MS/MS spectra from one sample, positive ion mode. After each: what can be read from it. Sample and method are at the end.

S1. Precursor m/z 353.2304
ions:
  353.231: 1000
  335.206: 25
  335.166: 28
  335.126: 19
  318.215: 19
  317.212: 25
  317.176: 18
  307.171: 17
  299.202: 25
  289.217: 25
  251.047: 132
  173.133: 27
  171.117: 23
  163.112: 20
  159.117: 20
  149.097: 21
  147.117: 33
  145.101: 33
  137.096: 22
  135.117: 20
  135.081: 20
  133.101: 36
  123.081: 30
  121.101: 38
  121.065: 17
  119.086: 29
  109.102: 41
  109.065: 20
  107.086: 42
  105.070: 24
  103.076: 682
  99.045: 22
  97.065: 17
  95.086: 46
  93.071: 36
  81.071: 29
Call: Small ions: 133.101 C10H13+, 121.101 C9H13+, 109.102 C8H13+, 107.086 C8H11+, 103.076 C5H11O2+, 95.086 C7H11+, 93.071 C7H9+. RT 9.0 min.

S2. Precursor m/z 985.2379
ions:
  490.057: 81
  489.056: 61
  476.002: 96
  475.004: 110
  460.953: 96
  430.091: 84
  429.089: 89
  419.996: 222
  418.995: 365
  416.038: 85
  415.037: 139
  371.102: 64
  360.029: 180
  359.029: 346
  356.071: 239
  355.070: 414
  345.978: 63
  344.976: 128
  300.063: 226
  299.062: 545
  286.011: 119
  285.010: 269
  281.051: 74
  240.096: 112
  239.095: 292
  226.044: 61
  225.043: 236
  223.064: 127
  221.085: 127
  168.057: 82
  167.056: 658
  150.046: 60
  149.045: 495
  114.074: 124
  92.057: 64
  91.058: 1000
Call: Likely siloxane background ion. Confidence 0.95. RT 11.4 min.

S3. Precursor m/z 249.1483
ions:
  249.149: 1000  # C15H21O3+ (precursor)
  231.137: 434
  231.101: 226
  231.065: 163
  213.127: 131
  203.143: 227  # C14H19O+ loss of CH2O2
  203.107: 238  # C13H15O2+ loss of C2H6O
  203.069: 107
  191.107: 90  # C12H15O2+ loss of C3H6O
  189.127: 195  # C13H17O+ loss of C2H4O2
  189.091: 194  # C12H13O2+ loss of C3H8O
  189.055: 154
  185.132: 135  # C14H17+ loss of CH2O2 + H2O
  175.112: 160  # C12H15O+ loss of C3H6O2
  175.075: 110  # C11H11O2+ loss of C4H10O
  171.117: 139  # C13H15+ loss of C2H6O3
  165.091: 120  # C10H13O2+ loss of C5H8O
  161.132: 88  # C12H17+ loss of C3H4O3
  161.096: 226  # C11H13O+ loss of C4H8O2
  159.117: 92  # C12H15+ loss of C3H6O3
  157.101: 128  # C12H13+ loss of C3H8O3
  149.096: 178  # C10H13O+
  147.080: 190  # C10H11O+
  145.101: 129  # C11H13+
  143.086: 145  # C11H11+
  135.081: 115  # C9H11O+
  133.101: 109  # C10H13+
  131.086: 153  # C10H11+
  123.081: 116  # C8H11O+
  121.065: 96  # C8H9O+
  119.086: 135  # C9H11+
  109.065: 155  # C7H9O+
  107.086: 134  # C8H11+
  105.070: 118  # C8H9+
  99.045: 84  # C5H7O2+
  81.070: 99  # C6H9+
Call: Likely formula C15H20O3 ([M+H]+, ion C15H21O3+). Confidence 0.98. RT 5.3 min.
Structure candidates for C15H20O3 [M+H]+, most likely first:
- parthenolide, C=C1C(=O)OC2C1CCC(C)=CCCC1(C)OC21 (0.06)
- CC1=C2CC3OC3(C)C2CC2C(C1)OC(=O)C2C (0.04)
- something else (0.90)

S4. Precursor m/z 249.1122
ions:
  249.112: 1000  # C14H17O4+ (precursor)
  231.138: 551
  231.101: 423  # C14H15O3+ loss of H2O
  231.065: 316
  213.127: 143
  203.143: 326
  203.107: 352  # C13H15O2+ loss of CH2O2
  193.049: 150  # C10H9O4+ loss of C4H8
  191.107: 238  # C12H15O2+ loss of C2H2O2
  189.127: 352
  189.091: 260  # C12H13O2+ loss of C2H4O2
  189.055: 144  # C11H9O3+ loss of C3H8O
  185.132: 175
  175.112: 189  # C12H15O+ loss of C2H2O3
  173.096: 187  # C12H13O+ loss of C2H4O3
  171.117: 172  # C13H15+ loss of CH2O4
  165.066: 356
  165.054: 196  # C9H9O3+ loss of C5H8O
  161.096: 380  # C11H13O+ loss of C3H4O3
  159.117: 139  # C12H15+ loss of C2H2O4
  157.101: 177  # C12H13+ loss of C2H4O4
  149.096: 149  # C10H13O+
  147.117: 151  # C11H15+
  147.081: 175  # C10H11O+
  145.101: 199  # C11H13+
  143.086: 163  # C11H11+
  137.060: 140  # C8H9O2+
  133.101: 182  # C10H13+
  119.086: 212  # C9H11+
  115.076: 215  # C6H11O2+
  109.065: 219  # C7H9O+
  107.086: 161  # C8H11+
  105.070: 172  # C8H9+
  104.050: 157
  99.045: 147  # C5H7O2+
  95.050: 145  # C6H7O+
Call: Ion formula C14H17O4+; adduct and structure open. Confidence 0.99. RT 5.9 min.

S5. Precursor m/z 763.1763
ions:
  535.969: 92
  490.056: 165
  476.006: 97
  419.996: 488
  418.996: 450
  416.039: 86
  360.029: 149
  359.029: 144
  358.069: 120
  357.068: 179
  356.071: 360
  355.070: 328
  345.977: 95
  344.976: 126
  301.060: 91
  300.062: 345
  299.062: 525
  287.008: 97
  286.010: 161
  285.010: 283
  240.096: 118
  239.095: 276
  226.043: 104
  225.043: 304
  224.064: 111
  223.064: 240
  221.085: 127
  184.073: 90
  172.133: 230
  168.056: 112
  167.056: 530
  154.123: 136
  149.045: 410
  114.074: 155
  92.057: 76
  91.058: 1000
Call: Small ions: 172.133 C9H18NO2+, 168.056 C10H6N3+, 154.123 C9H16NO+, 149.045 C5H9O5+. RT 12.3 min.

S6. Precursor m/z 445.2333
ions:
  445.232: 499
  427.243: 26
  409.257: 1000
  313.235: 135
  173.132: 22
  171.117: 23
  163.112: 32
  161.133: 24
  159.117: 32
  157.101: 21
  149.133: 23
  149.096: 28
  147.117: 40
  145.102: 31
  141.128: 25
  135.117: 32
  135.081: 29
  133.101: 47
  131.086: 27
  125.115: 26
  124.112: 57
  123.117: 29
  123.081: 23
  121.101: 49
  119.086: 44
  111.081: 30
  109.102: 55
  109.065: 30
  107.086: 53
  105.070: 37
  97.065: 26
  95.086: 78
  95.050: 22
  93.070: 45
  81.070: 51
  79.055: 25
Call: Precursor loses HCl to 409.257. Small ions: 124.112 C8H14N+, 109.102 C8H13+, 107.086 C8H11+, 95.086 C7H11+, 81.070 C6H9+. RT 9.7 min.

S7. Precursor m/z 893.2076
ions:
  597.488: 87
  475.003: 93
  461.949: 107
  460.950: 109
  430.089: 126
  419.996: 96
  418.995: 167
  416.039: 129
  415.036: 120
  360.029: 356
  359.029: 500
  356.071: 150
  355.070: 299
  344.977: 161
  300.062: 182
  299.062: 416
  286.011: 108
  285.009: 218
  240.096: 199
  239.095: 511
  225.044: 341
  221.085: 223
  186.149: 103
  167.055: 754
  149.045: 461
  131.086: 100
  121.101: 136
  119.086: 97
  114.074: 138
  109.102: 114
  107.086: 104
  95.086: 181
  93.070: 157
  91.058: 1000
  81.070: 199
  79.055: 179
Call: Likely siloxane background ion. Confidence 0.95. RT 12.7 min.

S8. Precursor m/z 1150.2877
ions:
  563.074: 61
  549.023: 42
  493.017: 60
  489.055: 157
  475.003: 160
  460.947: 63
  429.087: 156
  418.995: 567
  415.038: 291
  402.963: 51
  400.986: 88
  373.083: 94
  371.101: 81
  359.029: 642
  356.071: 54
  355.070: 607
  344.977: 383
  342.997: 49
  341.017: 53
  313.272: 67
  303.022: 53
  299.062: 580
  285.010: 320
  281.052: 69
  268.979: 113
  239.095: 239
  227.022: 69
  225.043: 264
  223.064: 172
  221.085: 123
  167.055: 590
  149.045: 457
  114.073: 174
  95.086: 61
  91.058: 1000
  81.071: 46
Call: Likely siloxane background ion. Confidence 0.95. RT 11.8 min.

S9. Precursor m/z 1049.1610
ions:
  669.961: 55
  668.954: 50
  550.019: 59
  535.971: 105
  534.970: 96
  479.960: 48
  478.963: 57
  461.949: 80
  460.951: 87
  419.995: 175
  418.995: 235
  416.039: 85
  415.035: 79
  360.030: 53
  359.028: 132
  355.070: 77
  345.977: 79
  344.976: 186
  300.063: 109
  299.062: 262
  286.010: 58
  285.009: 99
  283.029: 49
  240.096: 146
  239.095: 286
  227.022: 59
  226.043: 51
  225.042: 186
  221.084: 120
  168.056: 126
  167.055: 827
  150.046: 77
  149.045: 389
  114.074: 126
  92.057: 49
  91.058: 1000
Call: Small ions: 168.056 C10H6N3+, 149.045 C5H9O5+. RT 12.0 min.

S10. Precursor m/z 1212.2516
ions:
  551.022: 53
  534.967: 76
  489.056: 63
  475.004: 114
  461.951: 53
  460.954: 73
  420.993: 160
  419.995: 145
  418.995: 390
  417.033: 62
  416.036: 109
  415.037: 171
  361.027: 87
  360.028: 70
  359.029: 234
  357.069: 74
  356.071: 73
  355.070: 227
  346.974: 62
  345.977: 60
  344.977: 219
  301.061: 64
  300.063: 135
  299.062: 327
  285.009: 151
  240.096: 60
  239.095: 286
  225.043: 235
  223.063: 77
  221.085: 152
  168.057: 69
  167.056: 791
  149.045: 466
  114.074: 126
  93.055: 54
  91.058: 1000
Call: Small ions: 149.045 C5H9O5+, 93.055 C3H9O3+. RT 11.9 min.

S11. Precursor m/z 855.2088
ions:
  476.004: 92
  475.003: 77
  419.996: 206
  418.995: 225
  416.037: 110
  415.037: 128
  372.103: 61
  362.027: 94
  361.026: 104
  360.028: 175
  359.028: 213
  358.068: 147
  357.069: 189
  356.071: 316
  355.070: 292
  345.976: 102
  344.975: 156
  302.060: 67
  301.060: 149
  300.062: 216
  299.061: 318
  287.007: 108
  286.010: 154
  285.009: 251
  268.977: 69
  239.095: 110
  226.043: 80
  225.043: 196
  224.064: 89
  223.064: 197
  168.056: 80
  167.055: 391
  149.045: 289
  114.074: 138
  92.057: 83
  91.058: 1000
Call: Small ions: 168.056 C10H6N3+, 149.045 C5H9O5+. RT 11.3 min.

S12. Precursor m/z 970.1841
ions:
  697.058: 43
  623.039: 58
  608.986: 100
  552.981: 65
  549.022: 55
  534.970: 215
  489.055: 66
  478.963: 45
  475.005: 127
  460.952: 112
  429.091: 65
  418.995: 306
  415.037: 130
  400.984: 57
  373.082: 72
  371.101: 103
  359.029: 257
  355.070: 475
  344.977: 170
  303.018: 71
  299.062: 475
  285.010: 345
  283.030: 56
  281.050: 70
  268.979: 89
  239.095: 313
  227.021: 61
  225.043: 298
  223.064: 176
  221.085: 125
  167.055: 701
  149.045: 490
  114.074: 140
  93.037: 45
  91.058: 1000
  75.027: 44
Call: Likely siloxane background ion. Confidence 0.95. RT 11.2 min.

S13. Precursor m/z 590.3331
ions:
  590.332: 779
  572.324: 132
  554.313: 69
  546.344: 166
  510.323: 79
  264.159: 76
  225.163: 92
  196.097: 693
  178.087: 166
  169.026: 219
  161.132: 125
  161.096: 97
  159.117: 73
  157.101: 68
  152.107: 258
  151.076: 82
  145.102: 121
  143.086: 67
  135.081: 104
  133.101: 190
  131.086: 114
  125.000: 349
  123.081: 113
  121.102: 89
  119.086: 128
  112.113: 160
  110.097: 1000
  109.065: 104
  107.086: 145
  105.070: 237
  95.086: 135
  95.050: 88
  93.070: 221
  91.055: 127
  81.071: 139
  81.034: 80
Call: Precursor loses H2O to 572.324, CO2 to 546.344. Small ions: 161.132 C12H17+, 161.096 C11H13O+, 159.117 C12H15+, 157.101 C12H13+, 152.107 C9H14NO+, 151.076 C9H11O2+, 145.102 C11H13+, 143.086 C11H11+, 135.081 C9H11O+, 133.101 C10H13+, 131.086 C10H11+, 123.081 C8H11O+, 121.102 C9H13+, 119.086 C9H11+, 112.113 C7H14N+, 110.097 C7H12N+, 109.065 C7H9O+, 107.086 C8H11+, 105.070 C8H9+, 95.086 C7H11+, 95.050 C6H7O+, 93.070 C7H9+, 91.055 C7H7+, 81.071 C6H9+, 81.034 C5H5O+. Tentative formulas, best first: C27H53NNaO9S+ (score 0.14, explains 100%). RT 9.7 min.

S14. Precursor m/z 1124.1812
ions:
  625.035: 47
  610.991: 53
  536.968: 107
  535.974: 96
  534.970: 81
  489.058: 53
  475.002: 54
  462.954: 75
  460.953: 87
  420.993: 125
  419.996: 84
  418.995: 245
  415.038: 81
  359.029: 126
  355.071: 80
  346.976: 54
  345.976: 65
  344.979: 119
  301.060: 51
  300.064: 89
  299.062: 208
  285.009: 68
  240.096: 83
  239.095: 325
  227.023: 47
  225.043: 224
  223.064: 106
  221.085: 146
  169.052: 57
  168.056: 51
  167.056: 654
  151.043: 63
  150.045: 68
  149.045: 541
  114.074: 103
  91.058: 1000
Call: Likely siloxane background ion. Confidence 0.95. RT 12.3 min.

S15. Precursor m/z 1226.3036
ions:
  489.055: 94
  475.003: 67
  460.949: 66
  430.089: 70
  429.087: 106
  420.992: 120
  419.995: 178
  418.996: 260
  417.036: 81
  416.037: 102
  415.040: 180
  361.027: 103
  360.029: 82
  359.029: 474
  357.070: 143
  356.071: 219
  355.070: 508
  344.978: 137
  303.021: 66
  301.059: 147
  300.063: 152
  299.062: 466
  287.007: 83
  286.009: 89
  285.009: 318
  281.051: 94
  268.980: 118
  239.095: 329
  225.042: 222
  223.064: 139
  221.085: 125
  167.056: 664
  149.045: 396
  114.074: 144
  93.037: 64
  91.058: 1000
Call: Likely siloxane background ion. Confidence 0.95. RT 12.0 min.

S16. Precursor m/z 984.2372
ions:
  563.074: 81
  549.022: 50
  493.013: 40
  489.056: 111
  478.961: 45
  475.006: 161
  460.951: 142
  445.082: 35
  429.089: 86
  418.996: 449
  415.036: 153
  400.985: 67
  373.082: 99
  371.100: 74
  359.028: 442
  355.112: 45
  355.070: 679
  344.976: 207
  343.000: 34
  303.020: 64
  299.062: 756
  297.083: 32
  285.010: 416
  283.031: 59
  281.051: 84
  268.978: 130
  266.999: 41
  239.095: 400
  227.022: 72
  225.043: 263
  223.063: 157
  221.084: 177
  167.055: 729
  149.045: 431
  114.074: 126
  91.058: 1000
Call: Likely siloxane background ion. Confidence 0.95. RT 11.7 min.

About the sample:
Source given for the study: environmental samples
Acquired on: Q Exactive
Study design: Coastal seawater dissolved organic matter extracted by solid phase (PPL) from Hawaii sites was profiled by non-targeted LC-MS/MS. Samples come from two surveys (SMART and MBHUI) with blanks and QC runs.
Preparation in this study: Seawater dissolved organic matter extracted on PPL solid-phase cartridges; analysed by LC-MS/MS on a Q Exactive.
This injection: material: seawater dissolved organic matter (PPL extract); setting: coastal survey (SMART); extract: PPL solid phase extraction
Dataset: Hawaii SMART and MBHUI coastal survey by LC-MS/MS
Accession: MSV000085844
